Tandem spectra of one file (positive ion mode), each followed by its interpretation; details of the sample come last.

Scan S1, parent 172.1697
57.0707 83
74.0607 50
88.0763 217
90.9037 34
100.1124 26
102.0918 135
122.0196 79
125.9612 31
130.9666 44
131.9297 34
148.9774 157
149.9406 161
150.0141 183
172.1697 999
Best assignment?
C10H22NO+; most likely C10H21NO as [M+H]+. No structure assigned. RT = 5.1 min

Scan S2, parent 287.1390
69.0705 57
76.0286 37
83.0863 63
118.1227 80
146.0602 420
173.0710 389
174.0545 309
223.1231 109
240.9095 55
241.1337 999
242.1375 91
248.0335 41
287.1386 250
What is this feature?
Tentatively 3-methyl-2-(quinoline-2-carbonylamino)pentanoic acid, CCC(C)C(NC(=O)c1ccc2ccccc2n1)C(=O)O or a related isomer (C16H18N2O3, [M+H]+). RT = 5.1 min.
Assigned peaks: m/z 69.0705 C5H9+; m/z 83.0863 C6H11+; m/z 146.0602 C9H8NO+; m/z 173.0710 C10H9N2O+; m/z 174.0545 C10H8NO2+; m/z 223.1231 C15H15N2+ (CH2O2 + H2O lost); m/z 241.1337 C15H17N2O+ (CH2O2 lost); m/z 287.1386 C16H19N2O3+ (precursor)
Structure candidates for C16H18N2O3 [M+H]+, most likely first: 0.23 3-methyl-2-(quinoline-2-carbonylamino)pentanoic acid, CCC(C)C(NC(=O)c1ccc2ccccc2n1)C(=O)O; 0.77 something else

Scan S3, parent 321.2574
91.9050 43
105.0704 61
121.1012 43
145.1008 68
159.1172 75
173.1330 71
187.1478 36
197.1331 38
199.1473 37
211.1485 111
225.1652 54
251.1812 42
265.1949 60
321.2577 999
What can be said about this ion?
C24H33+; most likely C24H36O2 as [M+H-2H2O]+. No structure assigned. RT = 5.1 min.
Assigned peaks: m/z 105.0704 C8H9+; m/z 121.1012 C9H13+; m/z 145.1008 C11H13+; m/z 159.1172 C12H15+; m/z 173.1330 C13H17+; m/z 187.1478 C14H19+; m/z 197.1331 C15H17+; m/z 211.1485 C16H19+; m/z 225.1652 C17H21+ (C7H12 lost); m/z 265.1949 C20H25+ (C4H8 lost); m/z 321.2577 C24H33+ (precursor)
Structure candidates for C24H36O2 [M+H-2H2O]+, most likely first: 0.29 CC12CCC(O)CC1=CC(O)C1C2CCC2(C)C(C3=CCCC3)CCC12; 0.06 CC#CC(C)(O)C1CCC2C3CC=C4CC(O)CCC4(C)C3CCC21C; 0.04 C=CCC1(O)CC2C3CC=C4CC(O)CCC4(C)C3CCC2(C)C1=CC; 0.61 something else

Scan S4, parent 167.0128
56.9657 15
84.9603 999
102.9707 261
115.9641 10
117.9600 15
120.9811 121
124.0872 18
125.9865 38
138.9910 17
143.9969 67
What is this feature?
Likely inorganic or metal-containing ion. RT = 5.2 min

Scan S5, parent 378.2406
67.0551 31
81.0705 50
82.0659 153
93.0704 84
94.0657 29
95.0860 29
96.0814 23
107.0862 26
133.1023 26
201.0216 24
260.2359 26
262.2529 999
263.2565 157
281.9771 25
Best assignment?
Composition C18H37NO5P+; not identified further. Much of the strong signal is not assigned to this ion. RT = 5.2 min

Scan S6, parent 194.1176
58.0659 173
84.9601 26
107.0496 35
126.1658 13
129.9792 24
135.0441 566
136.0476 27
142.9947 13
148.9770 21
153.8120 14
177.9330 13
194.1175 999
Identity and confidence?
Tentatively (4-carboxyphenyl)methyl-trimethylazanium, C[N+](C)(C)Cc1ccc(C(=O)O)cc1 (C11H16NO2, [M]+). RT = 5.3 min.
Assigned peaks: m/z 58.0659 C3H8N+; m/z 107.0496 C7H7O+ (C4H9NO lost); m/z 135.0441 C8H7O2+ (C3H9N lost); m/z 194.1175 C11H16NO2+ (precursor)
Structure candidates for C11H16NO2 [M]+, most likely first: 0.57 (4-carboxyphenyl)methyl-trimethylazanium, C[N+](C)(C)Cc1ccc(C(=O)O)cc1; 0.06 (3-carboxyphenyl)methyl-trimethylazanium, C[N+](C)(C)Cc1cccc(C(=O)O)c1; 0.37 something else

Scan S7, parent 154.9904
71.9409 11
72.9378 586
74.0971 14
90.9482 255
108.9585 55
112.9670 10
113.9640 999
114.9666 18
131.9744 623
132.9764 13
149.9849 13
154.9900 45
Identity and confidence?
Likely inorganic or metal-containing ion. RT = 5.5 min

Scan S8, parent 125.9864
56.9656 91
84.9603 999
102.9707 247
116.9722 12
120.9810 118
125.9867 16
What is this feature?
Likely calcium adduct ion: CaC3H4NO2+. RT = 5.5 min

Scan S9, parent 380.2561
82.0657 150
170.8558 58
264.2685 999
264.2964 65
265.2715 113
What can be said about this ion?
Composition C18H39NO5P+; not identified further. RT = 5.6 min

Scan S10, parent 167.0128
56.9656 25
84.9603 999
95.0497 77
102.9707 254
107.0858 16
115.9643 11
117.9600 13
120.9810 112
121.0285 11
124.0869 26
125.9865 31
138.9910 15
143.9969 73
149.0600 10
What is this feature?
Likely inorganic or metal-containing ion. RT = 5.7 min

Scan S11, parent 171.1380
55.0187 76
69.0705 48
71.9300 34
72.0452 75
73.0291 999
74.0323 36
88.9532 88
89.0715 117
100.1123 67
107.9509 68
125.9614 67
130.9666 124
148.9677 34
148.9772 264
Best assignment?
Probably FA 10:1, C10H18O2, as [M+H]+. RT = 5.7 min.
Assigned peaks: m/z 55.0187 C3H3O+; m/z 69.0705 C5H9+; m/z 73.0291 C3H5O2+ (C7H14 lost)

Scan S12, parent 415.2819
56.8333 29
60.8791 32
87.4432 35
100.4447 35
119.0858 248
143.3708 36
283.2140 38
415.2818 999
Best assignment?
Best ion formula, uncertain: C24H40NaO4+. This scan alone may not settle the call. RT = 5.7 min.
Assigned peaks: m/z 119.0858 C9H11+; m/z 415.2818 C24H40NaO4+ (precursor)

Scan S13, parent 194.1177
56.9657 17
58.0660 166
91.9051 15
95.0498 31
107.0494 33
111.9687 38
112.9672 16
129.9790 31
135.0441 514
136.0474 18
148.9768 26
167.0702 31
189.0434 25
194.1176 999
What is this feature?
Composition C11H16NO2+; not identified further. This scan alone may not settle the call. RT = 5.8 min.
Assigned peaks: m/z 58.0660 C3H8N+; m/z 95.0498 C6H7O+ (C5H9NO lost); m/z 107.0494 C7H7O+ (C4H9NO lost); m/z 135.0441 C8H7O2+ (C3H9N lost); m/z 194.1176 C11H16NO2+ (precursor)
Structure candidates for C11H16NO2 [M]+, most likely first: 0.47 (4-carboxyphenyl)methyl-trimethylazanium, C[N+](C)(C)Cc1ccc(C(=O)O)cc1; 0.53 something else

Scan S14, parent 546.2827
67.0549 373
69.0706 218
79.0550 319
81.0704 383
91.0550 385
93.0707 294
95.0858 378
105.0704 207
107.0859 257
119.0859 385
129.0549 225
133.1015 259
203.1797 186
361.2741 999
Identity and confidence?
Tentatively the lipid LPS 20:4 (C26H44NO9P, [M+H]+). RT = 5.8 min.
Assigned peaks: m/z 67.0549 C5H7+; m/z 69.0706 C5H9+; m/z 79.0550 C6H7+; m/z 81.0704 C6H9+; m/z 91.0550 C7H7+; m/z 93.0707 C7H9+; m/z 95.0858 C7H11+; m/z 105.0704 C8H9+; m/z 107.0859 C8H11+; m/z 119.0859 C9H11+; m/z 129.0549 C6H9O3+; m/z 133.1015 C10H13+; m/z 203.1797 C15H23+; m/z 361.2741 C23H37O3+

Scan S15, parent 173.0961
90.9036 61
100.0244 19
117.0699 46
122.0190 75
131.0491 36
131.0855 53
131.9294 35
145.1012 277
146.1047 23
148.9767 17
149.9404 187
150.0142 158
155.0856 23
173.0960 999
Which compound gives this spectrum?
Composition C12H13O+; not identified further. RT = 5.9 min

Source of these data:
Sample origin: Rattus norvegicus
MS platform: Q Exactive
Preparation in this study: Feces extracted in 50% methanol with bead homogenization, lyophilized, resuspended in 50% MeOH with sulfadimethoxine. Plasma extracted in 80% methanol. Vanquish UHPLC, Kinetex C18 column, Q Exactive, positive mode.
This injection: strain: Sprague Dawley; treatment: prebiotic diet (GOS and polydextrose); latitude and longitude as deposited: 42.06 N, 87.67 W; time: time point 4; sleep: sleep deprivation; material: blood plasma; extract: methanol-water methanol-water (4:1); method: C18 reverse phase, positive mode, Q Exactive
Study: ONR Primary - Stool and Plasma
Keywords: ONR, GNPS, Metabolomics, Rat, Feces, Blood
